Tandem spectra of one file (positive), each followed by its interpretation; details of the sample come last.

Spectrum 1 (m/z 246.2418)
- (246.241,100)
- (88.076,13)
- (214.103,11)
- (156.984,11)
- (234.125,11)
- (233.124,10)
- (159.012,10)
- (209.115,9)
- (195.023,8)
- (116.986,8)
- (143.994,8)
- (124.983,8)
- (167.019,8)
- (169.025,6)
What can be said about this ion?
Composition C14H32NO2+; not identified further. This scan alone may not settle the call. Eluted at 4.7 min.

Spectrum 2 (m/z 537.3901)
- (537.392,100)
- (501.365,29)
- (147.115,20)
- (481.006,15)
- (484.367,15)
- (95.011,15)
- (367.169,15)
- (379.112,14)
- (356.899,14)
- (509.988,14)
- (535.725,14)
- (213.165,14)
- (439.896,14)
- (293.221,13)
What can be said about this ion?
Composition C30H53N2O6+; not identified further. This scan alone may not settle the call. Eluted at 4.4 min.

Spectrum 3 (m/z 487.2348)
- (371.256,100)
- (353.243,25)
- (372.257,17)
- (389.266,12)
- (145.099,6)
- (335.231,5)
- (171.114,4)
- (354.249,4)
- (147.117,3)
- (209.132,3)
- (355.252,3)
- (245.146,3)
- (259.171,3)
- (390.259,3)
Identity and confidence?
Tentative composition C24H39O8S+. This scan alone may not settle the call. Some main peaks are unassigned, so the spectrum may be mixed. Eluted at 4.8 min.

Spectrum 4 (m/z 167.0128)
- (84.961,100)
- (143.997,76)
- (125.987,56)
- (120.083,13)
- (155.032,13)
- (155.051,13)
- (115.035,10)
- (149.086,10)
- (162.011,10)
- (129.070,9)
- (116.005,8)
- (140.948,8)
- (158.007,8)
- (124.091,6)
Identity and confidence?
Probably not a sample metabolite as such: calcium adduct ion, CaC5H7N2O2+. This scan alone may not settle the call. Estimated probability 0.80. Eluted at 4.0 min.

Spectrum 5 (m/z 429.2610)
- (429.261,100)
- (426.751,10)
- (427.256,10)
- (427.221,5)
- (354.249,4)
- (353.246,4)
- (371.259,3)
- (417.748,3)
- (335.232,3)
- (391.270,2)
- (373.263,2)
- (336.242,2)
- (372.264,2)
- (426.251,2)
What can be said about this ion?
Composition C24H38NaO5+; not identified further. This ion alone may not settle the call. Eluted at 5.2 min.

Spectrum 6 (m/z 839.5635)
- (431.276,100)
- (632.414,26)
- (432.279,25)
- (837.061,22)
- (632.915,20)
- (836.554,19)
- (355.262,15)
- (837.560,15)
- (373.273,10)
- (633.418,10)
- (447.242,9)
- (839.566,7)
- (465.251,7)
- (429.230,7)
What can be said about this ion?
Composition C48H80NaO10+; not identified further. Eluted at 5.1 min.

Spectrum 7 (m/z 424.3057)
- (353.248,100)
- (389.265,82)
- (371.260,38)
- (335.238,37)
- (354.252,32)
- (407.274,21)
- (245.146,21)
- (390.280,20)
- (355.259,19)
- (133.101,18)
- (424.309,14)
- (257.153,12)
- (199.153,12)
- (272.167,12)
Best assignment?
Tentative composition C24H42NO5+. Likely class: Steroids and steroid derivatives. Estimated probability 0.86. Eluted at 5.2 min.
Ranked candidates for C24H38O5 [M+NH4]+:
  7% 7-Ketodeoxycholic acid, CC(CCC(=O)O)C1CCC2C3C(=O)CC4CC(O)CCC4(C)C3CC(O)C12C
  6% 3beta,7alpha,12alpha-Trihydroxychol-5-en-24-oic Acid, CC(CCC(=O)O)C1CCC2C3C(O)C=C4CC(O)CCC4(C)C3CC(O)C12C
  87% other
Fragment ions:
  133.101 C10H13+
  335.238 C24H31O+
  353.248 C24H33O2+
  371.260 C24H35O3+
  389.265 C24H37O4+
  424.309 C24H42NO5+ precursor

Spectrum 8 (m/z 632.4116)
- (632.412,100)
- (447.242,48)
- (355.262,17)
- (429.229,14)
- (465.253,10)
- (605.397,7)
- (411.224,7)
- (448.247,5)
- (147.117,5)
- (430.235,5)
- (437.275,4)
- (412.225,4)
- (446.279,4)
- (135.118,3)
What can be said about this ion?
Precursor loses HCN to 605.397. Small ions: 147.117 C11H15+, 135.118 C10H15+. Eluted at 5.3 min.

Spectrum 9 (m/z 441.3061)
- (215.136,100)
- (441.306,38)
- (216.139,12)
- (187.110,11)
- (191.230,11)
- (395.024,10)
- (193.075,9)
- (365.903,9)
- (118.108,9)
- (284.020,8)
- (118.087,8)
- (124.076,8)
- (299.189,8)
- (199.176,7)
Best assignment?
Tentative composition C22H41N4O5+. This scan alone may not settle the call. Estimated probability 0.76. Eluted at 4.0 min.
Fragment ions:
  118.087 C5H12NO2+
  124.076 C7H10NO+
  193.075 C13H9N2+
  215.136 C10H19N2O3+
  441.306 C22H41N4O5+ precursor

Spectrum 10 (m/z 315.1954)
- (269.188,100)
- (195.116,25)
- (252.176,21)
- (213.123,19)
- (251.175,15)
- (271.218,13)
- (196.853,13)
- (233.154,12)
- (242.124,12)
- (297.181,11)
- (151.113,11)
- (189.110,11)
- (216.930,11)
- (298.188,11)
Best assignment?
Ion C20H27O3+, likely [M+H]+ of C20H26O3; structure open. Eluted at 4.9 min.

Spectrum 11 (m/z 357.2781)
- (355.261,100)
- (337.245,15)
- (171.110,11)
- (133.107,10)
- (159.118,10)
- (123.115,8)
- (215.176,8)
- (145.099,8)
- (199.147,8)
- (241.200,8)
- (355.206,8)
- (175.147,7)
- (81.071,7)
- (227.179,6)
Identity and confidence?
Composition C24H37O2+; not identified further. This scan alone may not settle the call. Eluted at 5.1 min.

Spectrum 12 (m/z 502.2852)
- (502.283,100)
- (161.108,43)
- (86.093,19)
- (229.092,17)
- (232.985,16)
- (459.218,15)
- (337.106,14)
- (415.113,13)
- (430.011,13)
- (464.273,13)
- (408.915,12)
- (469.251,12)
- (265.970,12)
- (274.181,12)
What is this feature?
Tentative composition C26H40N5O3S+. This scan alone may not settle the call. Eluted at 4.4 min.

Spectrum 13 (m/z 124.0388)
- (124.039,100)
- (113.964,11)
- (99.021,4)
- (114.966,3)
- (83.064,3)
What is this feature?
Tentative composition C6H6NO2+. Eluted at 5.0 min.

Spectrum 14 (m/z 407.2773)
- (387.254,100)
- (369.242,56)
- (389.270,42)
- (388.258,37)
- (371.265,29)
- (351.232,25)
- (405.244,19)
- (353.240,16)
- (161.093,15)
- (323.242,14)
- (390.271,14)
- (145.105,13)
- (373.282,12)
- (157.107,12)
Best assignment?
Tentative composition C24H39O5+. Eluted at 4.9 min.

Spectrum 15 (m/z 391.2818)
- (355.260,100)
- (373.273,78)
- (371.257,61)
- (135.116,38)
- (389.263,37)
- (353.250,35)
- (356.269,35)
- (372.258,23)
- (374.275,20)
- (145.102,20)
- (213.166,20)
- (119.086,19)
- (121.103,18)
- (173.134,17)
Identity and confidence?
Tentative composition C24H39O4+. Eluted at 4.8 min.

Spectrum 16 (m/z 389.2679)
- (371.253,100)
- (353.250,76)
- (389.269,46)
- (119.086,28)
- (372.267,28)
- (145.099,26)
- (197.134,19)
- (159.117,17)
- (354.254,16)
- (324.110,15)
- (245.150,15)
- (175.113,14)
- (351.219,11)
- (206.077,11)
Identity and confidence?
Tentative composition C24H37O4+. Eluted at 4.3 min.

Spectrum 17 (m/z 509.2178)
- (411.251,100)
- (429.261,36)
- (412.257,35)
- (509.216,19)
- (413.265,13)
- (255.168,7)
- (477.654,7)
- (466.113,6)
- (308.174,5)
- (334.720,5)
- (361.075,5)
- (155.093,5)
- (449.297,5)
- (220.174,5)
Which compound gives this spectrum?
Ion C24H38NaO8S+, likely [M+Na]+ of C24H38O8S; structure open. Likely class: Steroids and steroid derivatives. Estimated probability 0.83. Eluted at 4.8 min.
Ranked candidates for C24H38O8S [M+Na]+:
  5% CC(CCC(=O)O)C1CCC2C3C(O)CC4CC(OS(=O)(=O)O)CCC4(C)C3CC(=O)C12C (in silico)
  5% CC(CCC(=O)O)C1CCC2C3C(=O)CC4CC(OS(=O)(=O)O)CCC4(C)C3CC(O)C12C (in silico)
  3% CC(CCC(=O)O)C1CCC2C3C(OS(=O)(=O)O)CC4CC(=O)CCC4(C)C3CC(O)C12C
  87% other
Fragment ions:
  411.251 C24H36NaO4+
  413.265 C24H38NaO4+
  429.261 C24H38NaO5+
  509.216 C24H38NaO8S+ precursor

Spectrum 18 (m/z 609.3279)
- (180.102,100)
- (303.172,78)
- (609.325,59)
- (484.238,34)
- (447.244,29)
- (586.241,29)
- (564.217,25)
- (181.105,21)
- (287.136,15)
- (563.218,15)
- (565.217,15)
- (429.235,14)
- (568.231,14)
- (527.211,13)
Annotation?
Ion C33H45N4O7+, likely [M+H]+ of C33H44N4O7; structure open. Likely class: Tetrapyrroles and derivatives. This scan alone may not settle the call. Estimated probability 0.81. Eluted at 4.7 min.
Ranked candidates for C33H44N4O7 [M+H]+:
  25% CCC1=C(C)C(Cc2[nH]c(Cc3[nH]c(CC4NC(=O)C(C)=C4CCO)c(C)c3CCC(=O)O)c(CCC(=O)O)c2C)NC1=O
  3% CC=C1C(=O)NC(Cc2[nH]c(Cc3[nH]c(=CC4NC(=O)C(C)C4CC)c(=CO)c3CCC(=O)O)c(CCC(=O)O)c2C)C1C
  3% CCC1C(=O)NC(Cc2[nH]c(Cc3[nH]c(C=C4NC(=O)C(C)C4CC)c(C)c3CCC(=O)O)c(CCC(=O)O)c2C)C1=CO
  69% other
Fragment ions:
  180.102 C10H14NO2+
  287.136 C11H19N4O5+
  609.325 C33H45N4O7+ precursor

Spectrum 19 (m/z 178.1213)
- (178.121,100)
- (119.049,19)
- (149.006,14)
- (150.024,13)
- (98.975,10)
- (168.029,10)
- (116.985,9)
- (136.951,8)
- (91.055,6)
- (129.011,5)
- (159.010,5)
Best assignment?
Tentative composition C11H16NO+. This scan alone may not settle the call. Eluted at 4.0 min.

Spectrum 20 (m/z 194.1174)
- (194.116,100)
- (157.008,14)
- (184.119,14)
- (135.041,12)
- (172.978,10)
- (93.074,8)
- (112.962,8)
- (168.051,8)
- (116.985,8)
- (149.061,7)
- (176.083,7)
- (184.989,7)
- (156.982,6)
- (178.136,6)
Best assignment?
Tentative composition C11H16NO2+. Eluted at 4.6 min.

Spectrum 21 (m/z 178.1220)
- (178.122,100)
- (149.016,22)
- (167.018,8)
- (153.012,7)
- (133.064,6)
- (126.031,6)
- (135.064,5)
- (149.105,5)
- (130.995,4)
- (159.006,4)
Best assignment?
Tentative composition C11H16NO+. This scan alone may not settle the call. Eluted at 4.6 min.

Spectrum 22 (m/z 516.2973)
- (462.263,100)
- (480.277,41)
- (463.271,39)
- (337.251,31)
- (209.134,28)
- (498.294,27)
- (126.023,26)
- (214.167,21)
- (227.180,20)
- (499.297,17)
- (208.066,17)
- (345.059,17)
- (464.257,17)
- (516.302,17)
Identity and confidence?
Likely Taurocholic acid, CC(CCC(=O)NCCS(=O)(=O)O)C1CCC2C3C(O)CC4CC(O)CCC4(C)C3CC(O)C12C or a close isomer (C26H45NO7S, [M+H]+). Likely class: Steroids and steroid derivatives. Estimated probability 0.82. Eluted at 4.7 min.
Ranked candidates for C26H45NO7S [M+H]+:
  27% Taurocholic acid, CC(CCC(=O)NCCS(=O)(=O)O)C1CCC2C3C(O)CC4CC(O)CCC4(C)C3CC(O)C12C
  9% taurohyocholic acid, CC(CCC(=O)NCCS(=O)(=O)O)C1CCC2C3C(O)C(O)C4CC(O)CCC4(C)C3CCC12C
  7% CC(CCC(=O)NCCS(=O)(=O)O)C1CCC2C3(O)CCC4CC(O)CCC4(C)C3CC(O)C12C
  57% other
Fragment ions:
  126.023 C2H8NO3S+
  337.251 C24H33O+
  463.271 C23H43O7S+
  480.277 C26H42NO5S+
  516.302 C26H46NO7S+ precursor

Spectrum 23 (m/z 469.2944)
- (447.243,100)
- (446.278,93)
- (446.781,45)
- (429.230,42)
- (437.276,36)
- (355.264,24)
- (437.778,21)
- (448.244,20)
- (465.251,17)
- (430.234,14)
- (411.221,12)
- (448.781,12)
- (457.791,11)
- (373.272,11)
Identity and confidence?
Tentative composition C29H41O5+. This ion alone may not settle the call. Some main peaks are unassigned, so the spectrum may be mixed. Eluted at 5.3 min.

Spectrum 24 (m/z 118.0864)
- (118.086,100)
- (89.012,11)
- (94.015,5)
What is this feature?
Composition C5H12NO2+; not identified further. This scan alone may not settle the call. Eluted at 4.0 min.

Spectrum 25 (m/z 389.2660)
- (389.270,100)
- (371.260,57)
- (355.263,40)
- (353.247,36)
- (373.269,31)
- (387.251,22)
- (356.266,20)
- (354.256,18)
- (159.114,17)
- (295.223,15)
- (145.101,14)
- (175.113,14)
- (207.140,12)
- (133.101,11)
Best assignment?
Composition C24H37O4+; not identified further. This scan alone may not settle the call. Eluted at 4.9 min.

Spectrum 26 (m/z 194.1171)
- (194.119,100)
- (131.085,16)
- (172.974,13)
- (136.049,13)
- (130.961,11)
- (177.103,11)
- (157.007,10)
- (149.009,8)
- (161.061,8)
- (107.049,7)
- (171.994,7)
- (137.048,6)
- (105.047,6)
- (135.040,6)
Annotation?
Tentative composition C11H16NO2+. Eluted at 4.0 min.

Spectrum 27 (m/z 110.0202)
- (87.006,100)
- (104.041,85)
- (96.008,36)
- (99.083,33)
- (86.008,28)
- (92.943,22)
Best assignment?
Probably not a sample metabolite as such: magnesium adduct ion, MgC2H7O2Na+. This scan alone may not settle the call. Estimated probability 0.80. Eluted at 4.6 min.

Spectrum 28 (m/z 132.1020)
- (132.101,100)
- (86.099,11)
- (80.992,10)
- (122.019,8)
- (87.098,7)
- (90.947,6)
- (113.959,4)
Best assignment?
Composition C6H14NO2+; not identified further. Eluted at 4.5 min.

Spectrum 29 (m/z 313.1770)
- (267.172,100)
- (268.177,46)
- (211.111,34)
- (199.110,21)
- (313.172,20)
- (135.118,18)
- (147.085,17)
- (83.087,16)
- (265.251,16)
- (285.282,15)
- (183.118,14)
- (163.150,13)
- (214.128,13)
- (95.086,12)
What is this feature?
Precursor loses CH2O2 to 267.172. Small ions: 135.118 C10H15+, 83.087 C6H11+. Eluted at 4.1 min.

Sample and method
Organism: Mus musculus
Instrument: maXis
Preparation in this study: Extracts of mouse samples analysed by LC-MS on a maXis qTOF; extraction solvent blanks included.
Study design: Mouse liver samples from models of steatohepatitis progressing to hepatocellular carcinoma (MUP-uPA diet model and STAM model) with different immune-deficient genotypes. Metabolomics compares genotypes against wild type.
Model: MUP-uPA
Genotype: wild type
Study: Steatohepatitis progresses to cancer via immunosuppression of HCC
Keywords: HCC, NAFLD, NASH
